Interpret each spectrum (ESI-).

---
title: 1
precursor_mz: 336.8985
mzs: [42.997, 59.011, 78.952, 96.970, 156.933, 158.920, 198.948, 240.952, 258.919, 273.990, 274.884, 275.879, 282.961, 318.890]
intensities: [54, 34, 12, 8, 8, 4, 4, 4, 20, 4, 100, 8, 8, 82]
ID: Likely inorganic or metal-containing ion. Estimated probability 0.80.

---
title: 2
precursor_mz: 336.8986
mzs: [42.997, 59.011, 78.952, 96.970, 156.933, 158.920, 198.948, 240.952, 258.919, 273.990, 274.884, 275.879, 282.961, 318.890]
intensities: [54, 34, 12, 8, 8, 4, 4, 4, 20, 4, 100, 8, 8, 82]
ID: Likely inorganic or metal-containing ion. Estimated probability 0.80.

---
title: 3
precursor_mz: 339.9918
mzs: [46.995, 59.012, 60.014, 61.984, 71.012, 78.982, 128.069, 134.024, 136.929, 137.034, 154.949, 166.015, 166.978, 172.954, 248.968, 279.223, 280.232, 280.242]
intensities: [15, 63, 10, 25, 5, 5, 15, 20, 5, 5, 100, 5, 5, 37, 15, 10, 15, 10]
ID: Fragments with one fitting formula: 71.012 C3H3O2-, 59.012 C2H3O2-. Formula candidates: C8H10N3O8S2- 0.14.

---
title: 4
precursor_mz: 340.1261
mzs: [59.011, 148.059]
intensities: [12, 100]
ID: Ion formula probably C13H18N5O6-. Estimated probability 0.78.
Peak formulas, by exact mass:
148.059 = C5H10NO4-

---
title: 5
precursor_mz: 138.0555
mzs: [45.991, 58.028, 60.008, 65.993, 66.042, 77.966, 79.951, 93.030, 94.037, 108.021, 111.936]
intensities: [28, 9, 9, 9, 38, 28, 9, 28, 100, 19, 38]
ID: Ion formula probably C7H8NO2-. Some main peaks are unassigned, so the spectrum may be mixed.

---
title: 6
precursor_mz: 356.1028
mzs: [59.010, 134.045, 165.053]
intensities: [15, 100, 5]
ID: [M+CH3COO]- of C11H15N5O3S, probably 5'-methylthioadenosine, CSCC1OC(n2cnc3c(N)ncnc32)C(O)C1O. Estimated probability 0.81.
Peak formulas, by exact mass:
165.053 = C9H9O3-
Ranked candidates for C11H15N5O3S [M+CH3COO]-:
5'-methylthioadenosine, CSCC1OC(n2cnc3c(N)ncnc32)C(O)C1O: 0.81
none of these: 0.19

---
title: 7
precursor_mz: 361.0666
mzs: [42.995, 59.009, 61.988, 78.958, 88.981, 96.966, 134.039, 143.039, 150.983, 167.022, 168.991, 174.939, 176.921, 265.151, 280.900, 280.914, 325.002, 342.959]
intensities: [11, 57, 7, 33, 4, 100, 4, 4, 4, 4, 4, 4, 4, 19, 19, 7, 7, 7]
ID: Likely inorganic or metal-containing ion. Estimated probability 0.80.

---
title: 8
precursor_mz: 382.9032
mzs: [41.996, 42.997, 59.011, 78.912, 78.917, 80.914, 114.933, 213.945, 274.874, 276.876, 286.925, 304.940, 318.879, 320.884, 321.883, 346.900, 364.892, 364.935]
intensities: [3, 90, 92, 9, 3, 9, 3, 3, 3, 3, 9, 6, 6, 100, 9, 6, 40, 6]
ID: Likely inorganic or metal-containing ion. Estimated probability 0.80.

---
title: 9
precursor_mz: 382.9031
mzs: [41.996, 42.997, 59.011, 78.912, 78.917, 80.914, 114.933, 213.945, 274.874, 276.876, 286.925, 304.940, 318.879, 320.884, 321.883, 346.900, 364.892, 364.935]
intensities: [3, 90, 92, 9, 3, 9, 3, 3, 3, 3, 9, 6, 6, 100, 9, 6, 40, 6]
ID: Likely inorganic or metal-containing ion. Estimated probability 0.80.

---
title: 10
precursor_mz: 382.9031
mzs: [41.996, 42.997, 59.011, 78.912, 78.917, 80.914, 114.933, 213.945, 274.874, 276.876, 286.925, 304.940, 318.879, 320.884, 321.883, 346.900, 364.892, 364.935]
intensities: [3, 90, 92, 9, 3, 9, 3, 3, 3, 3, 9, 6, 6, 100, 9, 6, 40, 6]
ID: Likely inorganic or metal-containing ion. Estimated probability 0.80.

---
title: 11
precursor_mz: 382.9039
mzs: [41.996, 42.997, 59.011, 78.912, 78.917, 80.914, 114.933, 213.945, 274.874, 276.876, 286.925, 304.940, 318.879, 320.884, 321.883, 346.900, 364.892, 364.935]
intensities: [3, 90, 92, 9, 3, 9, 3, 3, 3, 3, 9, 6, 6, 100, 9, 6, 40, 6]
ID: Likely inorganic or metal-containing ion. Estimated probability 0.80.

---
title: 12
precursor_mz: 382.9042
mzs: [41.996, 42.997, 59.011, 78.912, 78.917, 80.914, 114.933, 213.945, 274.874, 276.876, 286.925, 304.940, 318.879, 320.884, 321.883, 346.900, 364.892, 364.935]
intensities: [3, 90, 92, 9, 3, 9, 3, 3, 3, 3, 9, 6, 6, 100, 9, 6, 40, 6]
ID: Likely inorganic or metal-containing ion. Estimated probability 0.80.

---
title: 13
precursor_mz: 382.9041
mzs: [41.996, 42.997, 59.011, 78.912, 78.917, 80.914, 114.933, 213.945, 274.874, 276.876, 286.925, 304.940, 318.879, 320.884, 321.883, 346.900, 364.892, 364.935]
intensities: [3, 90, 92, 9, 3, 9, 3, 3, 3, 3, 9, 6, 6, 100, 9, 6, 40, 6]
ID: Likely inorganic or metal-containing ion. Estimated probability 0.80.

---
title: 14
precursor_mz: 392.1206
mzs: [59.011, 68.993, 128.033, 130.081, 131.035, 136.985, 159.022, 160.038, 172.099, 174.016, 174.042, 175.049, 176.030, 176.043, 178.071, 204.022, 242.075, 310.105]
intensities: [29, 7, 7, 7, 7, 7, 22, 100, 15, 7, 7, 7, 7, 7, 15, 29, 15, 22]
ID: No annotation.

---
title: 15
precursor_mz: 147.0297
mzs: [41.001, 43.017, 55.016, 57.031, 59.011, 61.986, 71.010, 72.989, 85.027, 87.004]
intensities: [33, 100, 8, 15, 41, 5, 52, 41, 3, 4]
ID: The ion is C5H7O5-. Some main peaks are unassigned, so the spectrum may be mixed.

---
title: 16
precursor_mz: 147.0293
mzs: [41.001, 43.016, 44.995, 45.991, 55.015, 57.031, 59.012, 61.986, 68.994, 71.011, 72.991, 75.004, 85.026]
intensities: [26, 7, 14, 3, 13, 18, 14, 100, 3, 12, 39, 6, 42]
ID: The ion is C5H7O5-. Some main peaks are unassigned, so the spectrum may be mixed.

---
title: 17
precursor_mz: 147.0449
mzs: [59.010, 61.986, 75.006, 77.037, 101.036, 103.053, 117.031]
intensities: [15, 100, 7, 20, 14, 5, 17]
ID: Ion formula probably C9H7O2-. Some main peaks are unassigned, so the spectrum may be mixed.

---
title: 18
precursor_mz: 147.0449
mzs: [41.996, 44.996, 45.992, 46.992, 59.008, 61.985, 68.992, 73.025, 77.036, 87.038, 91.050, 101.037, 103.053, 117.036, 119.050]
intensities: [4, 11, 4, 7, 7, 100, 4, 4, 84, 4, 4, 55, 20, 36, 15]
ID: Mass differences fit CO2 to 103.053, CH2O2 to 101.037.

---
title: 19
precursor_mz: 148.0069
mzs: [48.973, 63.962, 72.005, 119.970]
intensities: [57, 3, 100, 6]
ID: Ion formula probably C4H6NO3S-.

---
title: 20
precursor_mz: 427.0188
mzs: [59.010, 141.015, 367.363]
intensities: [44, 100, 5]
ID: Likely salt cluster ion: C10H16O11Na5-. Estimated probability 0.88.

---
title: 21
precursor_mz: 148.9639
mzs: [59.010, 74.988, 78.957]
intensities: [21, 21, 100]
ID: Ion formula probably C3H2O5P-. Estimated probability 0.62.
Peak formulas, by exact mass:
78.957 = O3P-
Ranked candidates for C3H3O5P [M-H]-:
2-hydroxy-1,3,2-dioxaphosphole-4-carboxylic acid, O=C(O)C1=COP(O)O1: 0.14
none of these: 0.86

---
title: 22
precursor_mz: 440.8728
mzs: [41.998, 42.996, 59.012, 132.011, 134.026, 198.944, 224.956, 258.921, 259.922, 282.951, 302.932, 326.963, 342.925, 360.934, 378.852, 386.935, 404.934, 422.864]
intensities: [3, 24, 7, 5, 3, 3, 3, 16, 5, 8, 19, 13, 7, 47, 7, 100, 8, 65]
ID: Likely inorganic or metal-containing ion. Estimated probability 0.80.

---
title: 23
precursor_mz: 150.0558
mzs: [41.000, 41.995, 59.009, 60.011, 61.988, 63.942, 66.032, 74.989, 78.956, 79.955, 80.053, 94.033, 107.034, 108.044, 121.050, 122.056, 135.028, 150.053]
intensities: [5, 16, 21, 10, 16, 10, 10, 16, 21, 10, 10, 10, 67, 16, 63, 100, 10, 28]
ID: The ion is C8H8NO2-. Some main peaks are unassigned, so the spectrum may be mixed.

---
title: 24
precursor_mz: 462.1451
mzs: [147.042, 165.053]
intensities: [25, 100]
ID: Not annotated.

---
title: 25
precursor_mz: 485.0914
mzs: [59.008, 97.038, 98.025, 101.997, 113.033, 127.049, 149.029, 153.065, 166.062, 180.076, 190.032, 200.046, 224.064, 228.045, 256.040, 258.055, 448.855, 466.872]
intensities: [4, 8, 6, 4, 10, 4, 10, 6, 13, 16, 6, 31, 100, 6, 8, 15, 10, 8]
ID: Likely magnesium adduct ion: MgC17H22N4O9Cl-. Estimated probability 0.55.
